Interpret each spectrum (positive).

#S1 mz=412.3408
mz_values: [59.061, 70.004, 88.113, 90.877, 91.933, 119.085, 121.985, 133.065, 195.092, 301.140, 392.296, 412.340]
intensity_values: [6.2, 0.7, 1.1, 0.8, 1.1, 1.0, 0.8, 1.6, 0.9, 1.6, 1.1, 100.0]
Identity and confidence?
Ion formula C22H47NNaO4+; adduct and structure open. This ion alone may not settle the call. tR 168 s.

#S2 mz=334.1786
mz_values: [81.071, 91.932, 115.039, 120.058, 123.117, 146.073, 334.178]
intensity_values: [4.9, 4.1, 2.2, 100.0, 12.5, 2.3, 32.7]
annotation: ["C6H9+", null, null, "C5H11ClN+", "C9H15+", null, "precursor"]
Best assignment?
Ion C16H29ClNO4+, likely [M+H]+ of C16H28ClNO4; structure open. tR 168 s.
Possible structures for C16H28ClNO4 [M+H]+ (probability): CC1(C)CC(OC(=O)CCCC(=O)O)CC(C)(C)N1CCCl (in silico) (0.14); not listed (0.86)

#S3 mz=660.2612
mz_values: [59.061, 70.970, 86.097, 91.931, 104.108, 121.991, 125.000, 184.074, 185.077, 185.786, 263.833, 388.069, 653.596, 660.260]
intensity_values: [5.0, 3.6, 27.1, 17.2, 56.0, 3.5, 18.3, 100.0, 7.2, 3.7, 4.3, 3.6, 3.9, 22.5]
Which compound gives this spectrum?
Fragments with one fitting formula: 104.108 C5H14NO+, 86.097 C5H12N+. Possible markers: 104.108 (choline). No formula scored well. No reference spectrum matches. tR 169 s.

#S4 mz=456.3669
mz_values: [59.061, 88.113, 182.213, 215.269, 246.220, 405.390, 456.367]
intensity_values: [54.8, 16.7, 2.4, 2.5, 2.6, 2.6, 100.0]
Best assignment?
Fragments with one fitting formula: 88.113 C5H14N+, 59.061 C2H7N2+. No formula scored well. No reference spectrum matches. tR 167 s.

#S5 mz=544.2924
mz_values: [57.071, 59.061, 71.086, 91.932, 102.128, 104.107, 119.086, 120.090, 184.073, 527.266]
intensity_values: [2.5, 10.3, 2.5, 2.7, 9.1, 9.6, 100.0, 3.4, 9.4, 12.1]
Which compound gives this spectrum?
Mass differences fit NH3 to 527.266. Fragments with one fitting formula: 119.086 C9H11+, 104.107 C5H14NO+, 102.128 C6H16N+, 59.061 C2H7N2+. Tentative formulas, best first: C31H38N5O4+ (87% of fragment height). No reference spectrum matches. tR 165 s.

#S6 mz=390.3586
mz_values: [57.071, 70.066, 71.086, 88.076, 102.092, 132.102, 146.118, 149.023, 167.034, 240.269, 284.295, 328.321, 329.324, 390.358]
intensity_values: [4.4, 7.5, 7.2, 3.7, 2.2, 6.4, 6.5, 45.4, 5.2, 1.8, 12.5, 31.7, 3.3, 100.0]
annotation: ["C4H9+", "C4H8N+", "C5H11+", "C4H10NO+", "C5H12NO+", "C6H14NO2+", "C7H16NO2+", null, null, "C16H34N+", "C18H38NO+", "C20H42NO2+", null, "precursor"]
What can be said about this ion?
Ion formula C22H48NO4+; adduct and structure open. tR 167 s.

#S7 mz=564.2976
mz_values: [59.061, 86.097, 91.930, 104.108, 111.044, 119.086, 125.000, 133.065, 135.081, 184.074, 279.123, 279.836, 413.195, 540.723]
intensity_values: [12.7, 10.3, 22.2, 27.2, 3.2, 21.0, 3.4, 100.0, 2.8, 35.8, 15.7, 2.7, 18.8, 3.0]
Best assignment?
Fragments with one fitting formula: 119.086 C9H11+, 104.108 C5H14NO+, 86.097 C5H12N+, 59.061 C2H7N2+. Possible markers: 104.108 (choline). No formula scored well. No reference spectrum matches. tR 171 s.

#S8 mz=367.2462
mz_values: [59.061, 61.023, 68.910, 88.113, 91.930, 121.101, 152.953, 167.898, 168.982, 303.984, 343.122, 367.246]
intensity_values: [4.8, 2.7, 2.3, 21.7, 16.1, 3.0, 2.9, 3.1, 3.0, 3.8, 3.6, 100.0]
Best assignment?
Ion formula C19H36NaO5+; adduct and structure open. This ion alone may not settle the call. tR 168 s.

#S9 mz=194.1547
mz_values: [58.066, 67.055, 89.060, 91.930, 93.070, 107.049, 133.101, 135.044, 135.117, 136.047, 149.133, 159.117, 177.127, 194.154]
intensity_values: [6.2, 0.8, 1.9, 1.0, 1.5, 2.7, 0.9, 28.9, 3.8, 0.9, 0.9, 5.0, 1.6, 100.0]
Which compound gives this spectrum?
Ion C12H20NO+, likely [M+H]+ of C12H19NO; structure open. tR 167 s.

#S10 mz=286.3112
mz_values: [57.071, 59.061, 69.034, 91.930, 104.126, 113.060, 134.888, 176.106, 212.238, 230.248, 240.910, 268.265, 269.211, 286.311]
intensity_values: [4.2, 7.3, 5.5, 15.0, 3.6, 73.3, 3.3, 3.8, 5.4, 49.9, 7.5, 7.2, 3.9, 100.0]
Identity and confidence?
Tentative composition C18H40NO+. A better scan would help confirm this. tR 164 s.

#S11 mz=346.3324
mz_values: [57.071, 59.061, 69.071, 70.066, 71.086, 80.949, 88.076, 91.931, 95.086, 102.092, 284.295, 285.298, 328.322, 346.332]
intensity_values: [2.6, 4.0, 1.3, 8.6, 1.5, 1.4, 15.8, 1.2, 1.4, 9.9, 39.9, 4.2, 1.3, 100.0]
annotation: ["C4H9+", null, null, "C4H8N+", null, null, "C4H10NO+", null, null, "C5H12NO+", "C18H38NO+", null, null, "precursor"]
What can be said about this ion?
Tentatively 2-[2-(2-hydroxyethoxy)ethyl-tetradecylamino]ethanol, CCCCCCCCCCCCCCN(CCO)CCOCCO or a related isomer (C20H43NO3, [M+H]+). tR 168 s.
Possible structures for C20H43NO3 [M+H]+ (probability): 2-[2-(2-hydroxyethoxy)ethyl-tetradecylamino]ethanol, CCCCCCCCCCCCCCN(CCO)CCOCCO (0.53); not listed (0.47)

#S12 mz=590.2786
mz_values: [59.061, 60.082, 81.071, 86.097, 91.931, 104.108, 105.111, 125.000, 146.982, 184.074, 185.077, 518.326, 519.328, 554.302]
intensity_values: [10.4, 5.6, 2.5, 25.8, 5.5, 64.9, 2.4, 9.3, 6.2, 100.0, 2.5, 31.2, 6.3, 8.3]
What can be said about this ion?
Tentative formulas, best first: C32H45KN3O3S+ (85% of fragment height). Top candidate: [M+K]+ of C32H45N3O3S. Assuming C32H45KN3O3S+: peaks explained: 125.000 C4H6KO2+, 104.108 C5H14NO+, 86.097 C5H12N+, 60.082 C3H10N+, 59.061 C2H7N2+. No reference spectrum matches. tR 172 s.

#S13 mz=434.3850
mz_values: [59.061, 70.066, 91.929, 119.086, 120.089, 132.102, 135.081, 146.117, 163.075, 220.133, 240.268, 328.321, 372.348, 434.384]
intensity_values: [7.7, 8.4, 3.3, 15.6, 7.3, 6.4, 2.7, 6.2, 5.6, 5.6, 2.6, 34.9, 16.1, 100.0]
annotation: [null, "C4H8N+", null, "C9H11+", null, "C6H14NO2+", "C9H11O+", "C7H16NO2+", null, null, "C16H34N+", "C20H42NO2+", "C22H46NO3+", "precursor"]
Annotation?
Tentative composition C24H52NO5+. tR 166 s.
Possible structures for C24H51NO5 [M+H]+ (probability): CCCCCCCCCCCCCCN(CCOCCO)CCOCCOCCO (in silico) (0.22); not listed (0.78)

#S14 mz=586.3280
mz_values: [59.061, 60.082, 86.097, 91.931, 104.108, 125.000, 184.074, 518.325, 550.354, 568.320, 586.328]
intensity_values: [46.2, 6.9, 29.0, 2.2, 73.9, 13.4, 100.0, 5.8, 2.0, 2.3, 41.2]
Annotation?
Fragments with one fitting formula: 104.108 C5H14NO+, 86.097 C5H12N+, 60.082 C3H10N+, 59.061 C2H7N2+. Possible markers: 104.108 (choline). Tentative formulas, best first: C35H44N3O5+ (85% of fragment height). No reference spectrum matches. tR 164 s.

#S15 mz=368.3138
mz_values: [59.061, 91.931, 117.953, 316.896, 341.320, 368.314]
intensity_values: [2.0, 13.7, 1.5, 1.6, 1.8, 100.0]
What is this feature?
Tentative composition C20H43NNaO3+. This ion alone may not settle the call. tR 172 s.

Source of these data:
Species: Homo sapiens
Acquired on: Q-Exactive
Preparation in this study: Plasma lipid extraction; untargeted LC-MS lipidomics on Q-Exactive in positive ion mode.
Method: positive mode LC-MS, Q-Exactive
Material: plasma
Clinical group: early-stage lung cancer
Study: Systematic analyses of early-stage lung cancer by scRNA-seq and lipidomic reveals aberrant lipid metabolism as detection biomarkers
